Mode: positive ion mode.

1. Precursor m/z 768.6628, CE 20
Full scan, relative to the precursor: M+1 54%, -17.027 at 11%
{(109.102, 19)[C8H13+] (121.101, 9) (137.134, 14) (151.075, 100)[C9H11O2+] (152.079, 9) (163.151, 8) (191.104, 19) (192.112, 14) (203.176, 14) (219.149, 9)}
Call: Ion C53H86NO2+, likely [M+NH4]+ of C53H82O2; structure open. A better scan would help confirm this. (p = 0.74). Retention time: 7.3 min.
Chance of each structure for C53H82O2 [M+NH4]+: plastoquinol-9, CC(C)=CCCC(C)=CCCC(C)=CCCC(C)=CCCC(C)=CCCC(C)=CCCC(C)=CCCC(C)=CCCC(C)=CCc1cc(O)c(C)c(C)c1O (0.16); plastochromanol 8, CC(C)=CCCC(C)=CCCC(C)=CCCC(C)=CCCC(C)=CCCC(C)=CCCC(C)=CCCC(C)=CCCC1(C)CCc2cc(O)c(C)c(C)c2O1 (0.04); something else (0.80)

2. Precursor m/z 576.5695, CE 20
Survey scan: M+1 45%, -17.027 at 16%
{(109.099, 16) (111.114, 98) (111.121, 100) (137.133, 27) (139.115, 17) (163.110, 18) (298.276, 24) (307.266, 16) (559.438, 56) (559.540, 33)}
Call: Tentative composition C38H74NO2+. A better scan would help confirm this. Some main peaks are unassigned, so the spectrum may be mixed. Retention time: 7.3 min.

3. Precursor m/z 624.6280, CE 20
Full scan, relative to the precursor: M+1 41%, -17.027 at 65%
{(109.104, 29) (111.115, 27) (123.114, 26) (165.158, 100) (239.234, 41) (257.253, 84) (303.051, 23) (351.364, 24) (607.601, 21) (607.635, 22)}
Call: Tentative composition C40H82NO3+. Some main peaks are unassigned, so the spectrum may be mixed. Retention time: 7.3 min.

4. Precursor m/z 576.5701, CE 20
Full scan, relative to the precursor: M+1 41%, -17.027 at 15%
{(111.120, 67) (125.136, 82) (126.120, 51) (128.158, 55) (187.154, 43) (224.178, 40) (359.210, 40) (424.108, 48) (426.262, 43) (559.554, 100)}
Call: Tentative composition C38H74NO2+. A better scan would help confirm this. Some main peaks are unassigned, so the spectrum may be mixed. Retention time: 7.4 min.

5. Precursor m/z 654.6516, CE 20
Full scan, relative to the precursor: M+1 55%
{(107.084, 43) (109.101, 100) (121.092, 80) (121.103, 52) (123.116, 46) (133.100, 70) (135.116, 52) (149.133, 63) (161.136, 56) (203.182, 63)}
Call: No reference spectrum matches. No confident formula. Fragments with one fitting formula: 149.133 C11H17+, 109.101 C8H13+. Retention time: 7.1 min.

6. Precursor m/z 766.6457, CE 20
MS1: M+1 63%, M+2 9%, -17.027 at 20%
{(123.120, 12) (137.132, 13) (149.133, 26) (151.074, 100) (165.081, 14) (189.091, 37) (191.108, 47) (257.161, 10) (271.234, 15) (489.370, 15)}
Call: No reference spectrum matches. No confident formula. Fragments with one fitting formula: 149.133 C11H17+. Retention time: 7.1 min.

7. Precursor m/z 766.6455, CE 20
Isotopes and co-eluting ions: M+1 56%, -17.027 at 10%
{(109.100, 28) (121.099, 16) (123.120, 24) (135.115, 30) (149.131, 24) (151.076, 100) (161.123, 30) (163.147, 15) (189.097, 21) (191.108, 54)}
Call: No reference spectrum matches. No confident formula. Retention time: 7.2 min.

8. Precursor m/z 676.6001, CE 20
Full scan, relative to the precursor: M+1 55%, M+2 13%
{(107.084, 47) (121.102, 100) (133.103, 16) (135.117, 38) (149.131, 29) (161.132, 21)[C12H17+] (163.147, 14)[C12H19+] (191.178, 14)[C14H23+] (217.206, 22) (409.386, 18)[C30H49+]}
Call: Tentative composition C46H78NO2+. A better scan would help confirm this. (p = 0.82). Retention time: 7.1 min.

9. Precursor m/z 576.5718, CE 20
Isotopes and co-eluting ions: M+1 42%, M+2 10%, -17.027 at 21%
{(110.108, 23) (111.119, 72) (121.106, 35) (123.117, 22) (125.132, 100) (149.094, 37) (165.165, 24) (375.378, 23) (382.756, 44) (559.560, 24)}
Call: Tentative composition C38H74NO2+. A better scan would help confirm this. Some main peaks are unassigned, so the spectrum may be mixed. Retention time: 7.3 min.

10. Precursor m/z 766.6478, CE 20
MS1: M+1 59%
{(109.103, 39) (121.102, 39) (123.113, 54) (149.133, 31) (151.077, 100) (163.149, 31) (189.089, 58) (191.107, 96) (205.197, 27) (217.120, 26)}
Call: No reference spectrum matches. No confident formula. Fragments with one fitting formula: 163.149 C12H19+, 149.133 C11H17+. Retention time: 7.1 min.

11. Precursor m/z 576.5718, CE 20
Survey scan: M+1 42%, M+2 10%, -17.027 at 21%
{(111.117, 100)[C8H15+] (125.133, 12)[C9H17+] (126.139, 43) (137.132, 13)[C10H17+] (141.169, 14) (237.175, 38) (279.231, 15)[C18H31O2+] (289.236, 16) (298.277, 19) (559.549, 12)}
Call: Tentative composition C38H74NO2+. A better scan would help confirm this. (p = 0.78). Retention time: 7.3 min.

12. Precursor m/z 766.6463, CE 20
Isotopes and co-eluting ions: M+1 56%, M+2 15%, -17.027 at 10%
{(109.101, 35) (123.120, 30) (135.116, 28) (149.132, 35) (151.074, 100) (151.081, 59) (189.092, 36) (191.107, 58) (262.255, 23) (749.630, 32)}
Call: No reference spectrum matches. No confident formula. Fragments with one fitting formula: 149.132 C11H17+, 109.101 C8H13+. Retention time: 7.1 min.

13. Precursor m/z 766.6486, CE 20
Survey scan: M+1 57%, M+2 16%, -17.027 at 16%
{(109.100, 19)[C8H13+] (121.102, 23) (123.116, 17)[C9H15+] (135.121, 16) (149.132, 22)[C11H17+] (151.076, 100)[C9H11O2+] (189.094, 37) (191.109, 72) (271.176, 14) (285.184, 17)[C19H25O2+]}
Call: Tentative composition C53H84NO2+. (p = 0.53). Retention time: 7.1 min.
Chance of each structure for C53H80O2 [M+NH4]+: Plastoquinone, CC(C)=CCCC(C)=CCCC(C)=CCCC(C)=CCCC(C)=CCCC(C)=CCCC(C)=CCCC(C)=CCCC(C)=CCC1=CC(=O)C(C)=C(C)C1=O (0.15); something else (0.85)

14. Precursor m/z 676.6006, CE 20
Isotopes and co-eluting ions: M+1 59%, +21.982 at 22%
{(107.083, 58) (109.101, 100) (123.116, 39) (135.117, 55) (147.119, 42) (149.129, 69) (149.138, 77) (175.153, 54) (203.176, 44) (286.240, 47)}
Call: Tentative composition C46H78NO2+. A better scan would help confirm this. Some main peaks are unassigned, so the spectrum may be mixed. Retention time: 7.2 min.

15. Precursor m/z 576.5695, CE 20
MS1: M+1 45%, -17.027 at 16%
{(109.100, 19)[C8H13+] (111.117, 100)[C8H15+] (123.120, 13) (125.126, 28) (125.135, 28) (151.147, 17)[C11H19+] (293.254, 12) (298.273, 32)[C18H36NO2+] (559.542, 13)[C38H71O2+ (NH3 lost)] (560.555, 17)}
Call: Tentative composition C38H74NO2+. A better scan would help confirm this. (p = 0.78). Retention time: 7.3 min.

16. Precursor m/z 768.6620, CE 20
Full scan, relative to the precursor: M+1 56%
{(109.100, 22)[C8H13+] (121.099, 14) (123.118, 16) (135.117, 13) (151.076, 100)[C9H11O2+] (163.150, 17) (177.159, 24) (191.107, 66)[C12H15O2+] (205.121, 22)[C13H17O2+] (206.117, 12)[C12H16NO2+]}
Call: Tentative composition C53H86NO2+. (p = 0.55). Retention time: 7.3 min.

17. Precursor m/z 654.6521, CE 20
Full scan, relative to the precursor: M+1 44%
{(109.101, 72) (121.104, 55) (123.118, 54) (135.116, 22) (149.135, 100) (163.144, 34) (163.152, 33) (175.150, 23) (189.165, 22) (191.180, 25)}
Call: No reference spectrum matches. No confident formula. Fragments with one fitting formula: 109.101 C8H13+. Retention time: 7.1 min.

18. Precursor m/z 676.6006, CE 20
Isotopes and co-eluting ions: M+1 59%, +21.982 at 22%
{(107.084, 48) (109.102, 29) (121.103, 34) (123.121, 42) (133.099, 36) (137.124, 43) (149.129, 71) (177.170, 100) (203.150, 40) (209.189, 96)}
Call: Tentative composition C46H78NO2+. A better scan would help confirm this. Some main peaks are unassigned, so the spectrum may be mixed. Retention time: 7.2 min.

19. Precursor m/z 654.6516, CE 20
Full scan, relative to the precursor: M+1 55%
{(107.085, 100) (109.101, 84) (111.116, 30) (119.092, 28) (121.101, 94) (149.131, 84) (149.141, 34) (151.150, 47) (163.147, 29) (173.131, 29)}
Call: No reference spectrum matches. Candidate ion formulas, none certain: C45H84NO+ (score 0.35, explains 41%). Fragments with one fitting formula: 149.141 C5H17N4O+, 111.116 C8H15+, 109.101 C8H13+, 107.085 C8H11+. Retention time: 7.1 min.

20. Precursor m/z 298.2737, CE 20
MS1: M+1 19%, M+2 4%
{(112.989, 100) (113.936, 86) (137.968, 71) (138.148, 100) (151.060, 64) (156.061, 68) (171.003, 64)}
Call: Tentative composition C18H36NO2+. Some main peaks are unassigned, so the spectrum may be mixed. Retention time: 7.3 min.

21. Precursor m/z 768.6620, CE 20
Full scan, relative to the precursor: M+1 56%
{(109.100, 22) (121.102, 11) (123.119, 22) (133.105, 12) (135.121, 12) (149.132, 28)[C11H17+] (151.075, 100)[C9H11O2+] (163.145, 16) (191.108, 41)[C12H15O2+] (205.124, 18)}
Call: Tentative composition C53H86NO2+. (p = 0.80). Retention time: 7.3 min.

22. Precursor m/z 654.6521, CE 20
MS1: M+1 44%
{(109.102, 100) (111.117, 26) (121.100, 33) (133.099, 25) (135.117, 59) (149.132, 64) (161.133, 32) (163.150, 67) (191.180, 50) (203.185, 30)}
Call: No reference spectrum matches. No confident formula. Fragments with one fitting formula: 161.133 C12H17+, 149.132 C11H17+, 111.117 C8H15+, 109.102 C8H13+. Retention time: 7.1 min.

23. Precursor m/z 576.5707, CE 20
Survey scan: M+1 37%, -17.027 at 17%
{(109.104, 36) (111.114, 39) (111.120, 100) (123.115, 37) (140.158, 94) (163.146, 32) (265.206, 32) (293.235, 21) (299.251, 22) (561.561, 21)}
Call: Tentative composition C38H74NO2+. A better scan would help confirm this. Some main peaks are unassigned, so the spectrum may be mixed. Retention time: 7.3 min.

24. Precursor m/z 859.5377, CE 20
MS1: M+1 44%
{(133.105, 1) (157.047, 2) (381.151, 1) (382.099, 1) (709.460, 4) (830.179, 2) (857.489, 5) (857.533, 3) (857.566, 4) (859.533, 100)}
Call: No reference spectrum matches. No confident formula. Retention time: 7.2 min.

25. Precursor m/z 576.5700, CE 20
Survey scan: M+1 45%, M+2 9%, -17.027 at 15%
{(109.102, 18)[C8H13+] (111.119, 100) (123.116, 20)[C9H15+] (125.133, 35)[C9H17+] (146.110, 44) (151.152, 22) (179.197, 17) (293.242, 25) (298.276, 26)[C18H36NO2+] (559.544, 24)[C38H71O2+ (NH3 lost)]}
Call: Tentative composition C38H74NO2+. A better scan would help confirm this. (p = 0.78). Retention time: 7.3 min.

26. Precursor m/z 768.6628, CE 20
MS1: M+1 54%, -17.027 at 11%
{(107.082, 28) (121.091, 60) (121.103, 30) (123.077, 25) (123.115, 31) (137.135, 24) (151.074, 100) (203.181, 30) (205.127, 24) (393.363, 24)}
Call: Tentative composition C53H86NO2+. Some main peaks are unassigned, so the spectrum may be mixed. Retention time: 7.3 min.

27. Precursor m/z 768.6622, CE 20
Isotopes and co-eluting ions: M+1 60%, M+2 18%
{(109.104, 19) (123.116, 18)[C9H15+] (135.118, 13) (149.133, 24)[C11H17+] (151.076, 100)[C9H11O2+] (161.135, 10) (163.150, 18) (191.108, 51)[C12H15O2+] (205.121, 24)[C13H17O2+] (751.643, 14)[C53H83O2+ (NH3 lost)]}
Call: Ion C53H86NO2+, likely [M+NH4]+ of C53H82O2; structure open. Class: Prenol lipids. (p = 0.90). Retention time: 7.2 min.
Chance of each structure for C53H82O2 [M+NH4]+: plastochromanol 8, CC(C)=CCCC(C)=CCCC(C)=CCCC(C)=CCCC(C)=CCCC(C)=CCCC(C)=CCCC(C)=CCCC1(C)CCc2cc(O)c(C)c(C)c2O1 (0.29); plastoquinol-9, CC(C)=CCCC(C)=CCCC(C)=CCCC(C)=CCCC(C)=CCCC(C)=CCCC(C)=CCCC(C)=CCCC(C)=CCc1cc(O)c(C)c(C)c1O (0.12); something else (0.59)

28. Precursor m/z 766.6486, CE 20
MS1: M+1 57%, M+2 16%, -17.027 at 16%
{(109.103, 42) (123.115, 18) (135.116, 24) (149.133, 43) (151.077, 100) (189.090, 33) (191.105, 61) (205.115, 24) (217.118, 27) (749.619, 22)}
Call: Tentative composition C53H84NO2+. Retention time: 7.1 min.

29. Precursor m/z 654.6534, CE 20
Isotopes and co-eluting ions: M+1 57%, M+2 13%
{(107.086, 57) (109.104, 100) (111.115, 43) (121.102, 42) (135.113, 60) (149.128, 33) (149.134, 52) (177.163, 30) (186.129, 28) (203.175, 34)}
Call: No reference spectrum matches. No confident formula. Fragments with one fitting formula: 149.128 C6H17N2O2+, 107.086 C8H11+. Retention time: 7.1 min.

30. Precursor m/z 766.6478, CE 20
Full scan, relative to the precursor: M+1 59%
{(109.103, 28) (120.089, 19) (123.119, 23) (137.135, 22) (149.133, 35)[C11H17+] (151.076, 100)[C9H11O2+] (161.134, 15)[C12H17+] (189.085, 24) (191.106, 87)[C12H15O2+] (271.170, 14)[C18H23O2+]}
Call: Tentative composition C53H84NO2+. Class: Prenol lipids. (p = 0.57). Retention time: 7.1 min.
Chance of each structure for C53H80O2 [M+NH4]+: Plastoquinone, CC(C)=CCCC(C)=CCCC(C)=CCCC(C)=CCCC(C)=CCCC(C)=CCCC(C)=CCCC(C)=CCCC(C)=CCC1=CC(=O)C(C)=C(C)C1=O (0.30); something else (0.70)

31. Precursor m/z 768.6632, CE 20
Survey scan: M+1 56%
{(109.100, 22)[C8H13+] (121.103, 15) (135.117, 16) (137.132, 16)[C10H17+] (149.133, 28)[C11H17+] (151.076, 100)[C9H11O2+] (152.077, 15) (163.149, 18)[C12H19+] (191.108, 53) (205.124, 15)}
Call: Ion C53H86NO2+, likely [M+NH4]+ of C53H82O2; structure open. Class: Prenol lipids. (p = 0.89). Retention time: 7.2 min.
Chance of each structure for C53H82O2 [M+NH4]+: plastochromanol 8, CC(C)=CCCC(C)=CCCC(C)=CCCC(C)=CCCC(C)=CCCC(C)=CCCC(C)=CCCC(C)=CCCC1(C)CCc2cc(O)c(C)c(C)c2O1 (0.29); plastoquinol-9, CC(C)=CCCC(C)=CCCC(C)=CCCC(C)=CCCC(C)=CCCC(C)=CCCC(C)=CCCC(C)=CCCC(C)=CCc1cc(O)c(C)c(C)c1O (0.12); something else (0.59)

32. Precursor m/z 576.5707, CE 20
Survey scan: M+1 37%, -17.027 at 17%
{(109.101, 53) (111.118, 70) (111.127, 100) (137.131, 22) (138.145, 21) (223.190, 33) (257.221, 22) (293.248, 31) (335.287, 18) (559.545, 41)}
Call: Tentative composition C38H74NO2+. Some main peaks are unassigned, so the spectrum may be mixed. Retention time: 7.3 min.

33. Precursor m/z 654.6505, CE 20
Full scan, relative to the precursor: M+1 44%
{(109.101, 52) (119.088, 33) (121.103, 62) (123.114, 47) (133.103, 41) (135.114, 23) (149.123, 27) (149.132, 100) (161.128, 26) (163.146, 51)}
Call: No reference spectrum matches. No confident formula. Fragments with one fitting formula: 149.132 C11H17+, 109.101 C8H13+. Retention time: 7.1 min.

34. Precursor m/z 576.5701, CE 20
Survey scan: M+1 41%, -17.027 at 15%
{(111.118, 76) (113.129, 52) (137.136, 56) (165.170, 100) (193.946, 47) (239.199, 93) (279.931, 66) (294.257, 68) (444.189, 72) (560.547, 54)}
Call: Tentative composition C38H74NO2+. A better scan would help confirm this. Some main peaks are unassigned, so the spectrum may be mixed. Retention time: 7.4 min.

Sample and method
Listed for the study as a whole: Arabidopsis thaliana, Oryza sativa, Solanum melongena, blank sample
Mass spectrometer: Waters XEVO-G2QTOF
Study: A lipidome atlas in MS-DIAL 4 (Plants study)
